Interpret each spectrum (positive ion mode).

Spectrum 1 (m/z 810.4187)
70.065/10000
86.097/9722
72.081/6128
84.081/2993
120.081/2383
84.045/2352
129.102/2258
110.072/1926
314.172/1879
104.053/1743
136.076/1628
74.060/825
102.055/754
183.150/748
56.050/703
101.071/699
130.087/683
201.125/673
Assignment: Low-mass fragments fit 120.081 C8H10N+, 86.097 C5H12N+, 84.081 C5H10N+, 72.081 C4H10N+, 70.065 C4H8N+. Observed at 201 s.

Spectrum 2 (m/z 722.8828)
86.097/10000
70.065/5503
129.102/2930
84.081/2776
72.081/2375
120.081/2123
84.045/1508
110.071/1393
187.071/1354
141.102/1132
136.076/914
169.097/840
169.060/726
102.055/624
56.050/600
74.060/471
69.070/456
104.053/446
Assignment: Low-mass fragments fit 129.102 C6H13N2O+, 86.097 C5H12N+, 84.081 C5H10N+, 72.081 C4H10N+, 70.065 C4H8N+. Observed at 248 s.

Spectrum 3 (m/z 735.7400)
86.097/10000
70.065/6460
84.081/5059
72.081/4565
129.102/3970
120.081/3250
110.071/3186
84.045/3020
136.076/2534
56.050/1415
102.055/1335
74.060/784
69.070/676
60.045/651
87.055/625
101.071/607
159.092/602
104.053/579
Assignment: Low-mass fragments fit 129.102 C6H13N2O+, 86.097 C5H12N+, 84.081 C5H10N+, 72.081 C4H10N+, 70.065 C4H8N+. Observed at 256 s.

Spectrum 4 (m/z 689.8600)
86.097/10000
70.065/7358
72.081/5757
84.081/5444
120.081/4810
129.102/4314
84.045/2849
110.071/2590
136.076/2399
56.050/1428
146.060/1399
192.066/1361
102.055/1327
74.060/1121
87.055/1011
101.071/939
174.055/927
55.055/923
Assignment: Low-mass fragments fit 120.081 C8H10N+, 86.097 C5H12N+, 84.081 C5H10N+, 72.081 C4H10N+, 70.065 C4H8N+. Observed at 269 s.

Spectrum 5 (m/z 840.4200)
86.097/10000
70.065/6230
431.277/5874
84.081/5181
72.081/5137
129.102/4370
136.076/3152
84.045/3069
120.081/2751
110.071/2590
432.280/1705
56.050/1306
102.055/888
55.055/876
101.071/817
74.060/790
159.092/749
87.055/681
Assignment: Low-mass fragments fit 129.102 C6H13N2O+, 86.097 C5H12N+, 84.081 C5H10N+, 72.081 C4H10N+, 70.065 C4H8N+. Observed at 270 s.

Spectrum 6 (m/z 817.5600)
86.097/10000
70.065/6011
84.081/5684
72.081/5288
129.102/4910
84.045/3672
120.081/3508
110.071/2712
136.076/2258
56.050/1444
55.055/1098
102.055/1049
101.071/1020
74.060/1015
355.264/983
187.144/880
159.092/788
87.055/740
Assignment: Low-mass fragments fit 129.102 C6H13N2O+, 86.097 C5H12N+, 84.081 C5H10N+, 72.081 C4H10N+, 70.065 C4H8N+. Observed at 273 s.

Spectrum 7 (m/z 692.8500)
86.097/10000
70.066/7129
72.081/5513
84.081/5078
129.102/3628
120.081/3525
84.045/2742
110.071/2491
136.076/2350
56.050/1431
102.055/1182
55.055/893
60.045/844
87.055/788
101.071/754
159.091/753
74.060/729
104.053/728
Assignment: Low-mass fragments fit 129.102 C6H13N2O+, 86.097 C5H12N+, 84.081 C5H10N+, 72.081 C4H10N+, 70.066 C4H8N+. Observed at 273 s.

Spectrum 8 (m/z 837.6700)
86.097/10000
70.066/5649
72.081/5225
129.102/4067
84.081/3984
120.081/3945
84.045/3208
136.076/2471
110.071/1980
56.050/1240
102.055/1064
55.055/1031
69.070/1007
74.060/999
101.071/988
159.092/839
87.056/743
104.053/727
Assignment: Low-mass fragments fit 129.102 C6H13N2O+, 86.097 C5H12N+, 84.081 C5H10N+, 72.081 C4H10N+, 70.066 C4H8N+. Observed at 288 s.

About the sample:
Organism: Mus musculus
Acquired on: Q Exactive
Preparation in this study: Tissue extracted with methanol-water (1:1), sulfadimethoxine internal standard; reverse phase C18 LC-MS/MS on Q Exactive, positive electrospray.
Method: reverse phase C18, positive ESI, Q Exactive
Material: caecum
Extract: methanol-water (1:1)
Title: ABX 3D Mouse Plates 1-16
